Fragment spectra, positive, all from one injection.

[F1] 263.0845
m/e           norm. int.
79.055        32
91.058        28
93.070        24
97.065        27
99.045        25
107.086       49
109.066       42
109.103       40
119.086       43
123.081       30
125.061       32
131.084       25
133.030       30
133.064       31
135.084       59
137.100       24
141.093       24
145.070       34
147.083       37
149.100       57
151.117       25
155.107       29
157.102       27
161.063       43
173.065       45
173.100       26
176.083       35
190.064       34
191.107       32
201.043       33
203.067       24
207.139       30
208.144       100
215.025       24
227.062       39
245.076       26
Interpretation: Mass differences fit H2O to 245.076, 2 H2O to 227.062. Fragments with one fitting formula: 109.103 C8H13+. Retention 3.6 min.

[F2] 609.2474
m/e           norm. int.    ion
105.069       3
129.069       3
135.084       3
139.074       3             C6H12NaO2+
143.086       13            C11H11+
144.090       4
147.079       3             C8H12NaO+
157.096       3
169.098       7
209.130       4
227.141       29            C14H20NaO+
228.145       3
245.137       3
249.120       3
261.108       3             C13H18NaO4+
287.166       4
293.164       3             C13H25O7+
309.145       10            C18H22NaO3+
335.183       3
337.100       4             C9H21O13+
338.109       3
353.095       4
365.124       2
369.093       4
369.166       9             C20H26NaO5+
370.166       3
429.185       13
430.189       3
489.205       24
490.211       12
549.228       54            C26H38NaO11+ loss of C2H4O2
550.230       17
551.235       4
606.323       3
607.345       8
609.249       100           C28H42NaO13+ precursor
Interpretation: Likely formula C28H42O13 ([M+Na]+, ion C28H42NaO13+). This scan alone may not settle the call. Confidence 0.90. Retention 5.2 min.

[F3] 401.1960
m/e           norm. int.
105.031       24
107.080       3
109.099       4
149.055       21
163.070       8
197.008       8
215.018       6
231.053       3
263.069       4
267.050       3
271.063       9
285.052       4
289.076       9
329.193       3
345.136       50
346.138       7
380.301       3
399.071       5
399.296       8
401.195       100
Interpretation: Mass differences fit C4H8 to 345.136. Fragments with one fitting formula: 107.080 C3H11N2O2+. Retention 6.4 min.

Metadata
Sample origin: Homo sapiens
Mass spectrometer: maXis
Preparation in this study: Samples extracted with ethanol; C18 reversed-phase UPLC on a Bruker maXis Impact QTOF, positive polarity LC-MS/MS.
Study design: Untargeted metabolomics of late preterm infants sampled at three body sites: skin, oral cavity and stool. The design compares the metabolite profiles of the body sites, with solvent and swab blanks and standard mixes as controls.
Clinical group: healthy late preterm infant
Method: C18 RP-UPLC maXis Impact positive mode
Material: feces
Tags: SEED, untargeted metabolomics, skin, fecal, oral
